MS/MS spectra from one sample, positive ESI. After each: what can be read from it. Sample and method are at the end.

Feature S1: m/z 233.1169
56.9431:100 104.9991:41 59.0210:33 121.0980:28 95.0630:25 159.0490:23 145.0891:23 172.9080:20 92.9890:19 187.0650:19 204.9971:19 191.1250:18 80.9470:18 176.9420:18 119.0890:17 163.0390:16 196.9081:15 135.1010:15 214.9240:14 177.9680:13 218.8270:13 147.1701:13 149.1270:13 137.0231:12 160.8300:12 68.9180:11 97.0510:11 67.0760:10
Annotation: Not annotated. RT = 46.4 min

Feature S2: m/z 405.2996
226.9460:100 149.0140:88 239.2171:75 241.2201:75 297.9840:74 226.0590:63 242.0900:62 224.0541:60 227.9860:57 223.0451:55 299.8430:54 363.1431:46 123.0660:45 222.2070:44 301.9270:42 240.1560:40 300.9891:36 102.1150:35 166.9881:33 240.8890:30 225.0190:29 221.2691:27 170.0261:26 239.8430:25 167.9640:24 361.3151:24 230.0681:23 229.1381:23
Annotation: Unassigned. RT = 46.4 min

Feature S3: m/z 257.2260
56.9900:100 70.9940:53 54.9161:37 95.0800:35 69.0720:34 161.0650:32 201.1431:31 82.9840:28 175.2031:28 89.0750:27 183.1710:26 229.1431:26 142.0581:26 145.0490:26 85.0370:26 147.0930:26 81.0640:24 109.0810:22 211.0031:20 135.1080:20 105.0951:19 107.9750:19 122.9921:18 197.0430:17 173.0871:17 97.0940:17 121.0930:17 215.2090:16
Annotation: Not annotated. RT = 46.4 min

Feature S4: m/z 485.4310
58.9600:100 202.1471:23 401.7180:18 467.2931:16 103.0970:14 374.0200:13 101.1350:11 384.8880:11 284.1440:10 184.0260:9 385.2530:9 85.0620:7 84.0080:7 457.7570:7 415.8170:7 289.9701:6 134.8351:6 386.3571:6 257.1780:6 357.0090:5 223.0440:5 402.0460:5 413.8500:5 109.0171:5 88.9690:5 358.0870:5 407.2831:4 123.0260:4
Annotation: Not annotated. RT = 46.4 min

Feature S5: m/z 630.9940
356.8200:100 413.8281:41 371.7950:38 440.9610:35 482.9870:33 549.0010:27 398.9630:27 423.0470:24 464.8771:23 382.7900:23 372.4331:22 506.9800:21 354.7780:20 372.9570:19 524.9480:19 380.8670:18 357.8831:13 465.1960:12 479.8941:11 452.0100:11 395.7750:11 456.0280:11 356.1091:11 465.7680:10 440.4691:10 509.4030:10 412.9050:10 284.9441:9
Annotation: Reads as inorganic or metal-containing ion. RT = 46.4 min

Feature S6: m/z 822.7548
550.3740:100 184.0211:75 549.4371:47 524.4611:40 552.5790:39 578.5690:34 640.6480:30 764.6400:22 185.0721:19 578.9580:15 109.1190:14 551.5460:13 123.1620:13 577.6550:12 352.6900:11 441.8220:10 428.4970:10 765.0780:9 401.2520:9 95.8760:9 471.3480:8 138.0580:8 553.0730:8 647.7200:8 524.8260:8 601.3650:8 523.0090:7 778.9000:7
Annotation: Best ion formula, uncertain: C51H100NO6+. Some main peaks are unassigned, so the spectrum may be mixed. RT = 46.3 min

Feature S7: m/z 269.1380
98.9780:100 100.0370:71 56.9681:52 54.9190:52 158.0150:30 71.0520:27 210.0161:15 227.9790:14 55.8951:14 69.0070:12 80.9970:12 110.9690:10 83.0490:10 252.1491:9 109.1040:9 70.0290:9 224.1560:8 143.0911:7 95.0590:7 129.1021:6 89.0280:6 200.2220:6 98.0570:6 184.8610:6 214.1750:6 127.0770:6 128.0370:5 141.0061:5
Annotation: Unknown. RT = 46.4 min

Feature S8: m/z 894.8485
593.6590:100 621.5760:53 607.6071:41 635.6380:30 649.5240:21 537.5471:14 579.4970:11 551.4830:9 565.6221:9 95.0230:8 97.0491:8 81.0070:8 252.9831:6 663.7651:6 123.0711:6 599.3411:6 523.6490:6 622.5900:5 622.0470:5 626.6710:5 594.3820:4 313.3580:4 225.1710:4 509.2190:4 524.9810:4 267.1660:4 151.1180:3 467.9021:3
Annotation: Ion C56H112NO6+, likely [M+NH4]+ of C56H108O6; structure open. RT = 46.4 min

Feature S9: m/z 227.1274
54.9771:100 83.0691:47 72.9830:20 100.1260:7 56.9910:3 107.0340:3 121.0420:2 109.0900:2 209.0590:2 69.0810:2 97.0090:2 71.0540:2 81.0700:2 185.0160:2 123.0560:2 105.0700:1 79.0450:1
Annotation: The ion is C12H19O4+. This scan alone may not settle the call. Some main peaks are unassigned, so the spectrum may be mixed. RT = 46.3 min

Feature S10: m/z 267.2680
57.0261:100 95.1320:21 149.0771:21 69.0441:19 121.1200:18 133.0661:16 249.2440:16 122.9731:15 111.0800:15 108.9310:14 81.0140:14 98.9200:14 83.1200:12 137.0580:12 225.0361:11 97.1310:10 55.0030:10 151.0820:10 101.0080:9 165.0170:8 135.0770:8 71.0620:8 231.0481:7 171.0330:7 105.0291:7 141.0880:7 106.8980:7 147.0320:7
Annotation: No annotation. RT = 46.4 min

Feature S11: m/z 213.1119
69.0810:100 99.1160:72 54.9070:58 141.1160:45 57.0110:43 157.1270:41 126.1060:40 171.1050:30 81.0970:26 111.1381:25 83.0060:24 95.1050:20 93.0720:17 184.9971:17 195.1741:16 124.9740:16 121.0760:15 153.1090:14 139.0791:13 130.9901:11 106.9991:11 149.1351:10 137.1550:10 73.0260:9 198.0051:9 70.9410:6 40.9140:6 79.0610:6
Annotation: Unassigned. RT = 46.3 min

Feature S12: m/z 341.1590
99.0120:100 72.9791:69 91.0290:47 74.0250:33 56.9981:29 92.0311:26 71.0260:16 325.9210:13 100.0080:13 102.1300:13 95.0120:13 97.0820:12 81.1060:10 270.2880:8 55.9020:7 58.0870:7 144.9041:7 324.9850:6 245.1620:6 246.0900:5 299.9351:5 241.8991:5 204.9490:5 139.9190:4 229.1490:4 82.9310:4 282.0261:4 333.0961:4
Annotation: Unknown. RT = 46.4 min

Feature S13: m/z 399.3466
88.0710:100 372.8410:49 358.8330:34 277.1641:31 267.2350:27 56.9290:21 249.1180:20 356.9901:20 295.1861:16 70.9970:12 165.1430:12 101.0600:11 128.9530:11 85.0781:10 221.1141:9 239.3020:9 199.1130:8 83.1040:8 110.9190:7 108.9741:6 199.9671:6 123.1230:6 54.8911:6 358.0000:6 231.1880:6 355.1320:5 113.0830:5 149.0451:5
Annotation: Best ion formula, uncertain: C24H47O4+. Some main peaks are unassigned, so the spectrum may be mixed. RT = 46.4 min

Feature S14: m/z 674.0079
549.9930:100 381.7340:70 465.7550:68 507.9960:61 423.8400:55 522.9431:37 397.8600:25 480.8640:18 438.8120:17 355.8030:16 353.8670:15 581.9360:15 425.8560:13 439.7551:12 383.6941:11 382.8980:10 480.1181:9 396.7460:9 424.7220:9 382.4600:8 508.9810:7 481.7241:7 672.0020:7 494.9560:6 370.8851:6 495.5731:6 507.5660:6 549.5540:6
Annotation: Reads as inorganic or metal-containing ion. RT = 46.3 min

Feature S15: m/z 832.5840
649.5670:100[C41H78O3P+] 184.0480:98 299.0580:39 354.9890:32 773.5350:31[C45H76NO7P+•] 86.0900:21 147.0401:18 355.3500:15 572.5540:13 221.1091:13 341.1360:12[C13H26O8P+] 627.7360:11 359.1031:10[C19H20O5P+] 94.9890:9[CH4O3P+] 285.1490:8 205.8530:7 239.1290:7 167.0060:7 409.3370:7 610.7160:7 70.9981:6 415.1080:6 489.4810:5 509.5600:5 550.9340:5 479.5800:5 415.4610:4 142.9780:4
Annotation: Probably PC 40:7, C48H82NO8P, as [M+H]+. This scan alone may not settle the call. RT = 46.4 min

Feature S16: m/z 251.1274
59.0121:100[C2H3O2+] 148.9820:23 99.0141:19 95.0321:14 56.9760:13 232.9321:9 120.1161:9 153.0070:8 175.0630:4 194.9960:4 109.0990:4 123.1040:4 83.0500:4 205.2291:4 193.1051:3 105.0770:3 191.1930:3 133.0640:3 117.0770:3 152.0740:3 215.1990:3 69.0751:2 209.1040:2 177.0950:2 121.1440:2 163.1030:2 107.0780:2 187.1540:2
Annotation: Best ion formula, uncertain: C14H19O4+. RT = 46.4 min

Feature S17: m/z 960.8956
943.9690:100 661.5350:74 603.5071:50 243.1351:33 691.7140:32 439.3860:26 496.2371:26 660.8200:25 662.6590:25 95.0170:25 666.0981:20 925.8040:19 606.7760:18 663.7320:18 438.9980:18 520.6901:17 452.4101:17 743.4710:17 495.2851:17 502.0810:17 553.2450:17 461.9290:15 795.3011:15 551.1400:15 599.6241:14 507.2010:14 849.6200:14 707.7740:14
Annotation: Best ion formula, uncertain: C61H118NO6+. Some main peaks are unassigned, so the spectrum may be mixed. RT = 46.4 min

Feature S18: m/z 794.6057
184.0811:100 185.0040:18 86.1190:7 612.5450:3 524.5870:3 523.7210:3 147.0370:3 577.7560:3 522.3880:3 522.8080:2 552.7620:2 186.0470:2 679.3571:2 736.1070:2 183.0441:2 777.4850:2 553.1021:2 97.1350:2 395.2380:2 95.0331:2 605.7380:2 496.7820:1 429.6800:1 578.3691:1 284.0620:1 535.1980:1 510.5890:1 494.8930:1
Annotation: Best ion formula, uncertain: C46H85NO7P+. RT = 46.4 min

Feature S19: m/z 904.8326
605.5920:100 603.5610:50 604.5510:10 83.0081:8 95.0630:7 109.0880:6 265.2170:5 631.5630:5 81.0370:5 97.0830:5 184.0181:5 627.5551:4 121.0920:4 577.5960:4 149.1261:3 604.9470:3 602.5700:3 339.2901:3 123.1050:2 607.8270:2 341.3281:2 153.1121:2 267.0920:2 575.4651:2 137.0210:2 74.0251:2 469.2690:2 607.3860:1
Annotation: Best ion formula, uncertain: C57H110NO6+. RT = 46.3 min

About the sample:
Source: Homo sapiens
Acquired on: Orbitrap Eclipse
This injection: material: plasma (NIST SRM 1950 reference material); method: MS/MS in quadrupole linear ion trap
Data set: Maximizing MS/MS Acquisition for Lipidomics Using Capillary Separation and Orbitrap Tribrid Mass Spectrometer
